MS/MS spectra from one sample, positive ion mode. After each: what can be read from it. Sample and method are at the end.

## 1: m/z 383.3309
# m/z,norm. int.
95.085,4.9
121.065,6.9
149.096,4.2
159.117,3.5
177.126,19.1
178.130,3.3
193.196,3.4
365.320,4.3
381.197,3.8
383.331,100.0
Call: [M+H]+ of C27H42O; best candidate, uncertain: Cholest-4,6-Dien-3-One, CC(C)CCCC(C)C1CCC2C3C=CC4=CC(=O)CCC4(C)C3CCC12C. Likely class: Steroids and steroid derivatives. (p = 0.62). Retention time: 548 s.
Annotated peaks: 95.085 C7H11+; 121.065 C8H9O+; 149.096 C10H13O+; 159.117 C12H15+; 177.126 C12H17O+; 193.196 C14H25+; 365.320 C27H41+ (loss of H2O); 383.331 C27H43O+ precursor
Chance of each structure for C27H42O [M+H]+: Cholest-4,6-Dien-3-One, CC(C)CCCC(C)C1CCC2C3C=CC4=CC(=O)CCC4(C)C3CCC12C (62%); something else (38%)

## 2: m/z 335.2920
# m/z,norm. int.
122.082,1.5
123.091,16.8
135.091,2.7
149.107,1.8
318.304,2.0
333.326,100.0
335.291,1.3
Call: Ion formula probably C20H40NaO2+. This ion alone may not settle the call. Some main peaks are unassigned, so the spectrum may be mixed. Retention time: 549 s.

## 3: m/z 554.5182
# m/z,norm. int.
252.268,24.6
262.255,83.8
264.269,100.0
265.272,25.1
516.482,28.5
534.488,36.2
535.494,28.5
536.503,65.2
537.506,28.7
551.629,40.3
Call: Likely the lipid Cer 34:1;O3 (C34H67NO4, [M+H]+). (p = 0.76). Retention time: 549 s.
Annotated peaks: 252.268 C17H34N+; 262.255 C18H32N+; 264.269 C18H34N+; 536.503 C34H66NO3+ (loss of H2O)

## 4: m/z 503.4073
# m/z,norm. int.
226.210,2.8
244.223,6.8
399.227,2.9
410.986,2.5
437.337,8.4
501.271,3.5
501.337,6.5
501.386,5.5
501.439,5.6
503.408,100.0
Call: The ion is C30H56NaO4+. This ion alone may not settle the call. Retention time: 550 s.

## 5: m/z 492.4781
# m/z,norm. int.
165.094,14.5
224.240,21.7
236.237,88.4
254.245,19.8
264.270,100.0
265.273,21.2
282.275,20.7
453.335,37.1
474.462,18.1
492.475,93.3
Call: Ion formula probably C32H62NO2+. Likely class: Sphingolipids. (p = 0.81). Retention time: 550 s.
Annotated peaks: 236.237 C16H30N+; 254.245 C16H32NO+; 264.270 C18H34N+; 492.475 C32H62NO2+ precursor

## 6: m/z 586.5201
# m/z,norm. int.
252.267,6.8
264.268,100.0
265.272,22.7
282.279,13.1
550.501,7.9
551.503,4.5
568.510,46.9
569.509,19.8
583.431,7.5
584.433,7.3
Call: A weak lead: Cer 38:5;O2, C38H67NO3, [M+H]+. (p = 0.60). Retention time: 555 s.
Annotated peaks: 252.267 C17H34N+; 264.268 C18H34N+; 282.279 C18H36NO+; 550.501 C38H64NO+ (loss of 2 H2O); 568.510 C38H66NO2+ (loss of H2O)

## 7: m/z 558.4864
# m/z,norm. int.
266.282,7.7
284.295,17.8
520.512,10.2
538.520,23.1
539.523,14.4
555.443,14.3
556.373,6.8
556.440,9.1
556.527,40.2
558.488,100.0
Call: The ion is C34H65NNaO3+. This ion alone may not settle the call. Retention time: 555 s.

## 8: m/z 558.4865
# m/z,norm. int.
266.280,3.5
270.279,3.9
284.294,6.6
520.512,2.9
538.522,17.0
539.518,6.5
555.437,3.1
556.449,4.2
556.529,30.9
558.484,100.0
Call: The ion is C34H65NNaO3+. This ion alone may not settle the call. Retention time: 556 s.

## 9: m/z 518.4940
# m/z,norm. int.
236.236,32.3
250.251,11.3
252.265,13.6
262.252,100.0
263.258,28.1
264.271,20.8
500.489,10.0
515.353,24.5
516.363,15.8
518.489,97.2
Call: A weak lead: Cer 34:2;O2, C34H65NO3, [M+H-H2O]+. (p = 0.58). Retention time: 557 s.
Annotated peaks: 236.236 C16H30N+; 250.251 C17H32N+; 262.252 C18H32N+; 264.271 C18H34N+; 518.489 C34H64NO2+ precursor

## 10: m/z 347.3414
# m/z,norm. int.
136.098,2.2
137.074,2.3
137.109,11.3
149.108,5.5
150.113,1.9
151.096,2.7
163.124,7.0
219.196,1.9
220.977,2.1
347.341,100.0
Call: Ion formula probably C23H43N2+. A better scan would help confirm this. (p = 0.69). Retention time: 557 s.
Annotated peaks: 137.109 C8H13N2+; 149.108 C9H13N2+; 163.124 C10H15N2+; 347.341 C23H43N2+ precursor

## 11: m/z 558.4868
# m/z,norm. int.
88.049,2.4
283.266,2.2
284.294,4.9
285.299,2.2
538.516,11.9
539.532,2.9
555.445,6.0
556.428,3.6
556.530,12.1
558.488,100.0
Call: The ion is C34H65NNaO3+. This ion alone may not settle the call. Retention time: 558 s.

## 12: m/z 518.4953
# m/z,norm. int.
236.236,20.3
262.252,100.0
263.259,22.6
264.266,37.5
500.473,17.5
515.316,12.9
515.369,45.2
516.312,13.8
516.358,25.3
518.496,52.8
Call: Ion formula probably C34H64NO2+. (p = 0.87). Retention time: 558 s.
Annotated peaks: 236.236 C16H30N+; 262.252 C18H32N+; 264.266 C18H34N+; 518.496 C34H64NO2+ precursor

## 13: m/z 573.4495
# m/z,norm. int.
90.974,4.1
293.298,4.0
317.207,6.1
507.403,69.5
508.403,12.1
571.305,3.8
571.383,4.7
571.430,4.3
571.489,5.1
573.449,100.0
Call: Ion formula probably C36H61O5+. A better scan would help confirm this. (p = 0.73). Retention time: 559 s.
Annotated peaks: 507.403 C31H55O5+ (loss of C5H6); 573.449 C36H61O5+ precursor

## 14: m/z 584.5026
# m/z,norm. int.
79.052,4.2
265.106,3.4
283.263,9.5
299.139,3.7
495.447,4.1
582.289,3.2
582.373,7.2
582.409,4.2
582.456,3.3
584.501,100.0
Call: Ion formula probably C36H67NNaO3+. This ion alone may not settle the call. Retention time: 560 s.

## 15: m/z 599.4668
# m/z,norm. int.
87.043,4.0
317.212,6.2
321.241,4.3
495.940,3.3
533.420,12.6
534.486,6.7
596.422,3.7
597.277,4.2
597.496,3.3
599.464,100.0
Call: Ion formula probably C36H64NaO5+. Retention time: 560 s.
Annotated peaks: 87.043 C4H7O2+; 599.464 C36H64NaO5+ precursor

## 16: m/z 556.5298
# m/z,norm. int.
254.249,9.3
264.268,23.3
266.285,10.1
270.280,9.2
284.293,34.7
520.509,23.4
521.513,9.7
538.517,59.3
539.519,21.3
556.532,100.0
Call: Likely the lipid Cer 34:0;O3 (C34H69NO4, [M+H]+). (p = 0.81). Retention time: 561 s.
Annotated peaks: 254.249 C16H32NO+; 264.268 C18H34N+; 266.285 C18H36N+; 270.280 C17H36NO+; 284.293 C18H38NO+; 520.509 C34H66NO2+ (loss of 2 H2O); 538.517 C34H68NO3+ (loss of H2O); 556.532 C34H70NO4+ precursor

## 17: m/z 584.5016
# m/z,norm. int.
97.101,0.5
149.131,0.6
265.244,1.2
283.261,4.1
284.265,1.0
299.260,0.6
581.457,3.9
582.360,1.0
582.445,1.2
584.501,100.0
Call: Ion formula probably C36H67NNaO3+. This ion alone may not settle the call. Retention time: 561 s.

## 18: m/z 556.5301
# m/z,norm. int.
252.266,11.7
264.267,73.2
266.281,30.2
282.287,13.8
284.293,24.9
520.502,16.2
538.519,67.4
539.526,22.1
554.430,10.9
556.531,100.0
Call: Ion C34H70NO4+, likely [M+H]+ of C34H69NO4; structure open. (p = 0.78). Retention time: 562 s.
Annotated peaks: 252.266 C17H34N+; 264.267 C18H34N+; 284.293 C18H38NO+; 538.519 C34H68NO3+ (loss of H2O); 556.531 C34H70NO4+ precursor

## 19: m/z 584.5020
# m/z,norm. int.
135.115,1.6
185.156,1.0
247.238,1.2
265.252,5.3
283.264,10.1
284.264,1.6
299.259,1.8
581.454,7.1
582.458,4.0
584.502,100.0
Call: Ion formula probably C36H67NNaO3+. This ion alone may not settle the call. (p = 0.82). Retention time: 562 s.
Annotated peaks: 185.156 C11H21O2+; 283.264 C18H35O2+; 299.259 C18H35O3+; 584.502 C36H67NNaO3+ precursor

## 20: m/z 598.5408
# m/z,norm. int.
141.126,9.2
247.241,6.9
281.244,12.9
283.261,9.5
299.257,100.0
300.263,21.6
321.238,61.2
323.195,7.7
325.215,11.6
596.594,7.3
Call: Ion C36H72NO5+, likely [M+NH4]+ of C36H68O5; structure open. Retention time: 563 s.

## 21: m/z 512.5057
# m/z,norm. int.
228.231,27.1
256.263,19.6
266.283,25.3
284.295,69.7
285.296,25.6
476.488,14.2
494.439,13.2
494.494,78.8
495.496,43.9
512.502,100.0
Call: A weak lead: Cer 32:0;O2, C32H65NO3, [M+H]+. (p = 0.61). Retention time: 563 s.
Annotated peaks: 228.231 C14H30NO+; 256.263 C16H34NO+; 266.283 C18H36N+; 284.295 C18H38NO+; 476.488 C32H62NO+ (loss of 2 H2O); 494.494 C32H64NO2+ (loss of H2O); 512.502 C32H66NO3+ precursor

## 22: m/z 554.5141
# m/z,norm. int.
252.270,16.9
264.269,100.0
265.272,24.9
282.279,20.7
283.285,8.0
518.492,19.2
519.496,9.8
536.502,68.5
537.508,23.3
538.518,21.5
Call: A weak lead: Cer 34:1;O3, C34H67NO4, [M+H]+. (p = 0.50). Retention time: 564 s.
Annotated peaks: 252.270 C17H34N+; 264.269 C18H34N+; 282.279 C18H36NO+; 518.492 C34H64NO2+ (loss of 2 H2O); 536.502 C34H66NO3+ (loss of H2O)

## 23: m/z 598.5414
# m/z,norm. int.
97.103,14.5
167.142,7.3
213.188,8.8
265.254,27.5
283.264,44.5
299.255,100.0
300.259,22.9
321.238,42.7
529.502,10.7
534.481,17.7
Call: Ion C36H72NO5+, likely [M+NH4]+ of C36H68O5; structure open. Likely class: Glycerolipids. (p = 0.78). Retention time: 564 s.
Annotated peaks: 97.103 C7H13+; 167.142 C11H19O+; 265.254 C18H33O+; 283.264 C18H35O2+; 299.255 C18H35O3+

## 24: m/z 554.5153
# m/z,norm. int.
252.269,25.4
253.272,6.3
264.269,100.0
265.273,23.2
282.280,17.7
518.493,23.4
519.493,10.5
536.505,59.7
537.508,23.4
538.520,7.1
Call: A weak lead: Cer 34:1;O3, C34H67NO4, [M+H]+. (p = 0.51). Retention time: 565 s.
Annotated peaks: 252.269 C17H34N+; 264.269 C18H34N+; 282.280 C18H36NO+; 518.493 C34H64NO2+ (loss of 2 H2O); 536.505 C34H66NO3+ (loss of H2O)

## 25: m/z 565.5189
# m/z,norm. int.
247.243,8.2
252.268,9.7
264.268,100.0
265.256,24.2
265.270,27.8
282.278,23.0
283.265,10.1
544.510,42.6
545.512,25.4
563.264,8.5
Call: Ion formula probably C36H69O4+. A better scan would help confirm this. Some main peaks are unassigned, so the spectrum may be mixed. Retention time: 565 s.

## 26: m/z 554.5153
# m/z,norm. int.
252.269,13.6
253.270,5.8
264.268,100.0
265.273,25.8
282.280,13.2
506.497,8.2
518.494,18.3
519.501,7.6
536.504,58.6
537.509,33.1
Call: A weak lead: Cer 34:1;O3, C34H67NO4, [M+H]+. (p = 0.50). Retention time: 566 s.
Annotated peaks: 252.269 C17H34N+; 264.268 C18H34N+; 282.280 C18H36NO+; 506.497 C33H64NO2+ (loss of CH4O2); 518.494 C34H64NO2+ (loss of 2 H2O); 536.504 C34H66NO3+ (loss of H2O)

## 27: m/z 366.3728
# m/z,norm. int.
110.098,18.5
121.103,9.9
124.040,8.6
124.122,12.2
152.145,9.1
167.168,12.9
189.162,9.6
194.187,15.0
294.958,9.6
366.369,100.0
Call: By mass alone: 152.145 C10H18N+, 121.103 C9H13+, 110.098 C7H12N+. Retention time: 566 s.

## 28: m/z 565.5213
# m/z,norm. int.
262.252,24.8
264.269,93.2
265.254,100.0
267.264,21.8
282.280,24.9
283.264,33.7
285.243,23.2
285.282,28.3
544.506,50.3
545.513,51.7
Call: Ion formula probably C36H69O4+. Some main peaks are unassigned, so the spectrum may be mixed. Retention time: 567 s.

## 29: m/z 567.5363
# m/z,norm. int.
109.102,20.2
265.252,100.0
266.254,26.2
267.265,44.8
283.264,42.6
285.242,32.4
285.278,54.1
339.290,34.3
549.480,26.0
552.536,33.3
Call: Ion formula probably C36H71O4+. Likely class: Fatty Acyls. (p = 0.80). Retention time: 568 s.
Annotated peaks: 109.102 C8H13+; 265.252 C18H33O+; 283.264 C18H35O2+; 285.242 C17H33O3+; 285.278 C18H37O2+; 339.290 C21H39O3+

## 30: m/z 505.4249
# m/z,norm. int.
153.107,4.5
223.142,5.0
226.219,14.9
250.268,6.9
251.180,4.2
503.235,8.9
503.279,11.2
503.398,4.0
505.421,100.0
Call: Ion formula probably C30H58NaO4+. This ion alone may not settle the call. Retention time: 572 s.

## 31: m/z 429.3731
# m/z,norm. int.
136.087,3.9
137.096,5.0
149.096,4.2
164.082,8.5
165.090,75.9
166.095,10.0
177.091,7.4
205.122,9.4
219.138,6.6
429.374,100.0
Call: Ion C29H49O2+, likely [M+H]+ of C29H48O2; structure open. Likely class: Prenol lipids. (p = 0.72). Retention time: 572 s.
Annotated peaks: 137.096 C9H13O+; 149.096 C10H13O+; 165.090 C10H13O2+; 177.091 C11H13O2+; 205.122 C13H17O2+; 219.138 C14H19O2+; 429.374 C29H49O2+ precursor
Chance of each structure for C29H48O2 [M+H]+: C=C(C)CCCC(C)CCCC(C)CCCC1(C)CCc2c(C)c(O)c(C)c(C)c2O1 (30%); C=C(C)C(CCC(C)CCCC(C)C)CCC1(C)CCc2c(C)c(O)c(C)c(C)c2O1 (3%); something else (67%)

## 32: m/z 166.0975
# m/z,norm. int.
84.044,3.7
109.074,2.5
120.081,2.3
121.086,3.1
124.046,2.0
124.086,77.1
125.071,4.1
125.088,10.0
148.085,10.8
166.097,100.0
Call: Ion C8H12N3O+, likely [M+H]+ of C8H11N3O; structure open. (p = 0.87). Retention time: 574 s.
Annotated peaks: 84.044 C4H6NO+ (loss of C4H6N2); 124.086 C6H10N3+ (loss of C2H2O); 125.071 C6H9N2O+ (loss of C2H3N); 166.097 C8H12N3O+ precursor
Chance of each structure for C8H11N3O [M+H]+: N-(2,5-dimethylpyrimidin-4-yl)acetamide, CC(=O)Nc1nc(C)ncc1C (in silico) (9%); CC(=O)Nc1cnc(C)nc1C (in silico) (4%); CC(=O)Nc1nc(C)cnc1C (in silico) (4%); something else (83%)

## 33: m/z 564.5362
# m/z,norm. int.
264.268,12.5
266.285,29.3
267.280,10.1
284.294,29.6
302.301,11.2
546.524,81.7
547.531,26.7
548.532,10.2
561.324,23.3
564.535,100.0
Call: Ion C36H70NO3+, likely [M+H]+ of C36H69NO3; structure open. Likely class: Sphingolipids. (p = 0.92). Retention time: 574 s.
Annotated peaks: 264.268 C18H34N+; 266.285 C18H36N+; 284.294 C18H38NO+; 546.524 C36H68NO2+ (loss of H2O); 564.535 C36H70NO3+ precursor

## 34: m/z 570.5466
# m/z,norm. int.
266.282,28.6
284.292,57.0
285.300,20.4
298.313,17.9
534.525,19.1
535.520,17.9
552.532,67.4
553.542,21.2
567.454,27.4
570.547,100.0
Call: Likely the lipid Cer 35:0;O3 (C35H71NO4, [M+H]+). (p = 0.76). Retention time: 575 s.
Annotated peaks: 266.282 C18H36N+; 284.292 C18H38NO+; 298.313 C19H40NO+; 534.525 C35H68NO2+ (loss of 2 H2O); 552.532 C35H70NO3+ (loss of H2O); 570.547 C35H72NO4+ precursor

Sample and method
Species: Homo sapiens
Acquired on: impact
Preparation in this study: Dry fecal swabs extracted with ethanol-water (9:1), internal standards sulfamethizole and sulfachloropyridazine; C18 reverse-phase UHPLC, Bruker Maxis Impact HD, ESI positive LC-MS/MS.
This injection: material: feces; time: day 2; method: C18 reverse phase, ESI positive, Maxis Impact HD; extract: ethanol-water (9:1); clinical group: healthy
Project: Malawi Legume Study
